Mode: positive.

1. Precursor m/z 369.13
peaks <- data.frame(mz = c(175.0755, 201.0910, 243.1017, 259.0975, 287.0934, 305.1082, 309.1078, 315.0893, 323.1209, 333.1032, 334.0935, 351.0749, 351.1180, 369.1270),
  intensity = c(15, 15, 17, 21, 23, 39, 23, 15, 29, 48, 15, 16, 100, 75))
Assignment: No confident match or formula. Observed at 1.9 min.

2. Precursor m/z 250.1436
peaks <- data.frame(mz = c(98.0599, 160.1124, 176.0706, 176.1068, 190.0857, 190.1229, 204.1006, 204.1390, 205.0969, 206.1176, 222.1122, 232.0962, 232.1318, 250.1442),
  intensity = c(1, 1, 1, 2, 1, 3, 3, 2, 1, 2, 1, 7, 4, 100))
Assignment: Small ions: 160.1124 C11H14N+, 98.0599 C5H8NO+. Observed at 1.9 min.

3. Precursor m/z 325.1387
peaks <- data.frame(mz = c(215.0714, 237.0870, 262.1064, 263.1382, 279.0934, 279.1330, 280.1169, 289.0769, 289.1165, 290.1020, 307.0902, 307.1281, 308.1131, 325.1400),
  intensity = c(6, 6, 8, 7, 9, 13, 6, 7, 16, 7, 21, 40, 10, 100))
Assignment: Unassigned. Observed at 2.0 min.

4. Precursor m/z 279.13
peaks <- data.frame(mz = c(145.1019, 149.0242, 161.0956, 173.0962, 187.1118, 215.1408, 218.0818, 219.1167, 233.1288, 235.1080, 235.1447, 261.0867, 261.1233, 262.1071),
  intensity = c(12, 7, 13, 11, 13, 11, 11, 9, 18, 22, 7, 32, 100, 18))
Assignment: No confident match or formula. Observed at 2.0 min.

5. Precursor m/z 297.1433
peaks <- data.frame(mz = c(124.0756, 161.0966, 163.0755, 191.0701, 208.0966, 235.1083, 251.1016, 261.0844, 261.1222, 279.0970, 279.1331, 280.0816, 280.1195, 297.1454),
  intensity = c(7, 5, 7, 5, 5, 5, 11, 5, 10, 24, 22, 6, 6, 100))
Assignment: Small ions: 124.0756 C7H10NO+. Observed at 2.0 min.

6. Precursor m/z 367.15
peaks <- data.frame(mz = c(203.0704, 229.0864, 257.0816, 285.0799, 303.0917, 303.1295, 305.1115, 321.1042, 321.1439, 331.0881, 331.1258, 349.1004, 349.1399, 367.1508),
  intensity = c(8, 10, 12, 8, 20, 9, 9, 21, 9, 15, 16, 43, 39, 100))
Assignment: No confident match or formula. Observed at 2.0 min.

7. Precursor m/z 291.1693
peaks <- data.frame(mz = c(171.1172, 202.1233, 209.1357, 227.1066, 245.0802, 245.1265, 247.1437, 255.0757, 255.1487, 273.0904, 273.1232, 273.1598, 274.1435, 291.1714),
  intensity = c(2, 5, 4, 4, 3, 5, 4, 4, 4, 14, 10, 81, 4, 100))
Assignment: Unknown. Observed at 2.0 min.

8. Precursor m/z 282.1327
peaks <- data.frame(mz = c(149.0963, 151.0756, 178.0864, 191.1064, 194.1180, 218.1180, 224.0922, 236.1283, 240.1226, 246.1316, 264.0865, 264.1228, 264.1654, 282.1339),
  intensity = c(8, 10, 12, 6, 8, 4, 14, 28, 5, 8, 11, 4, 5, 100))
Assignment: Small ions: 151.0756 C9H11O2+, 149.0963 C10H13O+. Observed at 2.0 min.

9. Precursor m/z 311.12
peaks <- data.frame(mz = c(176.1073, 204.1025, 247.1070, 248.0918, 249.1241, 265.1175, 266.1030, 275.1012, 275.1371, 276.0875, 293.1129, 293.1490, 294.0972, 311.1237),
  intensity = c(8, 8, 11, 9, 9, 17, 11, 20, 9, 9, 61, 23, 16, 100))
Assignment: Not annotated. Observed at 2.0 min.

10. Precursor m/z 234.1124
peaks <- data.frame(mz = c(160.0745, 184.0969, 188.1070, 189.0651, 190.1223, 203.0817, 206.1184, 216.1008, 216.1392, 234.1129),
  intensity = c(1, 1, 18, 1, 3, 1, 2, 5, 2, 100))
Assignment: No annotation. Observed at 2.0 min.

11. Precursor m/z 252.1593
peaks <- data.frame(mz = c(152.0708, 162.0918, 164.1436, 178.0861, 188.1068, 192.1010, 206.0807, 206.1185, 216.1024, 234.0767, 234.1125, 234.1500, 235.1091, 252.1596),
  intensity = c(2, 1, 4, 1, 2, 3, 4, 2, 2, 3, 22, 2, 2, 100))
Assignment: Small ions: 164.1436 C11H18N+, 152.0708 C8H10NO2+. Observed at 2.0 min.

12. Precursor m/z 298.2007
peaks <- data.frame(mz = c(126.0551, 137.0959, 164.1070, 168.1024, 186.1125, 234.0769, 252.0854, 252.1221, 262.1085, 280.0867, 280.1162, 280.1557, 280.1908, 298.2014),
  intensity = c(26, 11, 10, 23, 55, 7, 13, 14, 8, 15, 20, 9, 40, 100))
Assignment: Small ions: 168.1024 C9H14NO2+, 164.1070 C10H14NO+, 137.0959 C9H13O+, 126.0551 C6H8NO2+. Observed at 2.1 min.

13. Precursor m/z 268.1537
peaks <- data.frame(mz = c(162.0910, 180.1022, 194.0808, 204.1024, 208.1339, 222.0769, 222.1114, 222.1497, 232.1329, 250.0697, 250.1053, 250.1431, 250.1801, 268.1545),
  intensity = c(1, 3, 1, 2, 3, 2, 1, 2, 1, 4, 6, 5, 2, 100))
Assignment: Unassigned. Observed at 2.1 min.

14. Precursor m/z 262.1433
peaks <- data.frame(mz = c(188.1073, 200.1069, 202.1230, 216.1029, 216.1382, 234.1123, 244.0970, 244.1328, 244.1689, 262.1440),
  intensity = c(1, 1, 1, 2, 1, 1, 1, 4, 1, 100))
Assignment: No confident match or formula. Observed at 2.1 min.

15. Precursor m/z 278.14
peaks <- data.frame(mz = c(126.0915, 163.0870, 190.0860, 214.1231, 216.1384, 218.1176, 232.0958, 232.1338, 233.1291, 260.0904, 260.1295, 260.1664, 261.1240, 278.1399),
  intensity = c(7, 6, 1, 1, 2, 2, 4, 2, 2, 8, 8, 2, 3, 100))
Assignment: Small ions: 126.0915 C7H12NO+. Observed at 2.1 min.

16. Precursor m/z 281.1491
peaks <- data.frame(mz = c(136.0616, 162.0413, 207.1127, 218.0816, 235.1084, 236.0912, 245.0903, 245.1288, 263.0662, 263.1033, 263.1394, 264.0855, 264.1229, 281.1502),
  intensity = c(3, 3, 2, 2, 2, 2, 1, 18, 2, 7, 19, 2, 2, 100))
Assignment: Small ions: 162.0413 C6H4N5O+, 136.0616 C5H6N5+. Often a marker: 136.0616 (protonated adenine); isomers are possible. Observed at 2.1 min.

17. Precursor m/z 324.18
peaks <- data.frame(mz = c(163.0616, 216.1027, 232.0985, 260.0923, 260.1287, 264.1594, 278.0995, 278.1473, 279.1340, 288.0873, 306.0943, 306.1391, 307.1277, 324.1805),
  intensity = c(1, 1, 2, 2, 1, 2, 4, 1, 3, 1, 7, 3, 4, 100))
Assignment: No annotation. Observed at 2.1 min.

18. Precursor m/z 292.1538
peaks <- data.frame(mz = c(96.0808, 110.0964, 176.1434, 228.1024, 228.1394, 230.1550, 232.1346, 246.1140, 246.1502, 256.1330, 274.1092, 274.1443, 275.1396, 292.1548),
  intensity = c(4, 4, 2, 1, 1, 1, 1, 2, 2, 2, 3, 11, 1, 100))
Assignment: Small ions: 110.0964 C7H12N+, 96.0808 C6H10N+. Observed at 2.2 min.

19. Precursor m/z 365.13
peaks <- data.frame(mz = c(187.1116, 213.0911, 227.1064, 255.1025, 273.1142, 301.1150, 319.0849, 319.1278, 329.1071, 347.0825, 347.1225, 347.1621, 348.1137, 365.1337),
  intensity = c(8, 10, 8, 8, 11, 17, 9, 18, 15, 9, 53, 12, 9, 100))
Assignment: Reads as metal adduct ion. Estimated probability 0.64. Observed at 2.2 min.

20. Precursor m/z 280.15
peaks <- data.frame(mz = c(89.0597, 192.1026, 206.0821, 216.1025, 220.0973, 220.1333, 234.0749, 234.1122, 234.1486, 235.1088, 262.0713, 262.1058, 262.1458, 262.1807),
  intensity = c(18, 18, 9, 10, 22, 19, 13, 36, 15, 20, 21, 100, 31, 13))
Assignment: Small ions: 89.0597 C4H9O2+. Often a marker: 89.0597 (polyethylene glycol unit); isomers are possible. Observed at 2.2 min.

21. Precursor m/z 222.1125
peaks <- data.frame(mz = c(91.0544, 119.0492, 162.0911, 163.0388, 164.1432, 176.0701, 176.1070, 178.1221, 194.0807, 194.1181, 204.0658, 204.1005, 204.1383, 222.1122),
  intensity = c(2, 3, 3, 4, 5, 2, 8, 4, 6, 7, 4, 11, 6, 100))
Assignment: Small ions: 91.0544 C7H7+. Often a marker: 91.0544 (benzyl or tropylium); isomers are possible. Observed at 2.2 min.

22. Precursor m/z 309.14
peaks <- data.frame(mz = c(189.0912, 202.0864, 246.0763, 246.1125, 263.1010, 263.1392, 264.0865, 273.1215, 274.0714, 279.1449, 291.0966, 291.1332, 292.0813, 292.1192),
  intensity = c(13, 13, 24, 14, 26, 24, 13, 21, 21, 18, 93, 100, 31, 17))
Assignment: Unassigned. Observed at 2.2 min.

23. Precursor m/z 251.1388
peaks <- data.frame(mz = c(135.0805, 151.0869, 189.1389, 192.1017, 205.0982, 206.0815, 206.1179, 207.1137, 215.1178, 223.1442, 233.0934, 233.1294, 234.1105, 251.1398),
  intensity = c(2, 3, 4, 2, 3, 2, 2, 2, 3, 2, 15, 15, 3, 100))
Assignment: Small ions: 151.0869 C8H11N2O+, 135.0805 C9H11O+. Observed at 2.2 min.

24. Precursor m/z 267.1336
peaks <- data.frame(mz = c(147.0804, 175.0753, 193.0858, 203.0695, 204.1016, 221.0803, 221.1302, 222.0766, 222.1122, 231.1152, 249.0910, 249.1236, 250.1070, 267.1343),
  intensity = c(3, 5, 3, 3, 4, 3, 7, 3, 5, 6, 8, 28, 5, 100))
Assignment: Not annotated. Observed at 2.2 min.

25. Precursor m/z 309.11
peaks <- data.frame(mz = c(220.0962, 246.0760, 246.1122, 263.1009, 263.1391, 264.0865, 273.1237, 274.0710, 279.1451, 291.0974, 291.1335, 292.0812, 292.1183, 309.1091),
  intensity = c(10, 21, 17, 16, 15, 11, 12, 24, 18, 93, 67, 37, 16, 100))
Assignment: Unknown. Observed at 2.2 min.

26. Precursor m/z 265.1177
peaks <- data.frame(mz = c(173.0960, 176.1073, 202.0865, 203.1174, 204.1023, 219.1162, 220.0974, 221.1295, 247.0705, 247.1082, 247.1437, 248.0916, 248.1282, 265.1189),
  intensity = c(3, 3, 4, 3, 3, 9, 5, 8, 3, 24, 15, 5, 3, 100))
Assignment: Not annotated. Observed at 2.2 min.

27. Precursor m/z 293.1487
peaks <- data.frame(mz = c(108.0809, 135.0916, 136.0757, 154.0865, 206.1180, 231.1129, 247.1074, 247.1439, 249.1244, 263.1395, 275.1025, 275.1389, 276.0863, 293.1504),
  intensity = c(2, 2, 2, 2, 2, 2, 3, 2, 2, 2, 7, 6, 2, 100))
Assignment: Small ions: 154.0865 C8H12NO2+, 136.0757 C8H10NO+, 135.0916 C8H11N2+, 108.0809 C7H10N+. Often a marker: 136.0757 (tyrosine immonium); isomers are possible. Observed at 2.3 min.

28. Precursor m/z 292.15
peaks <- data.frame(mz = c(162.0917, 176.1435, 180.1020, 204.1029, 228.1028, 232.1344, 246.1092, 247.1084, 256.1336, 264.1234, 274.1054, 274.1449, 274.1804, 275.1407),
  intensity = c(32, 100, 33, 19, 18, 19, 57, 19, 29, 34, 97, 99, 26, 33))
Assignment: No annotation. Observed at 2.3 min.

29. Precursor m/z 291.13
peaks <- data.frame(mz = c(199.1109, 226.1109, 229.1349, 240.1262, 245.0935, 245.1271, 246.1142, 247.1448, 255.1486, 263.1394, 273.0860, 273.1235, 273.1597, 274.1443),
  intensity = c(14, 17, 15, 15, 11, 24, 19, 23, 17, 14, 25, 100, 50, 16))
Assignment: Not annotated. Observed at 2.3 min.

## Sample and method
Source given for the study: environmental samples
Mass spectrometer: Q Exactive
Preparation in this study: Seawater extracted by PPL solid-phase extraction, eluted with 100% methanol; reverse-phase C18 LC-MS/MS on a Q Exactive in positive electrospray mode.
Run details: extract: PPL solid-phase extraction, methanol elution; material: seawater dissolved organic matter; method: C18 reverse phase, positive ESI, Q Exactive; latitude and longitude as deposited: 34.85 N, 121.44 W
Dataset: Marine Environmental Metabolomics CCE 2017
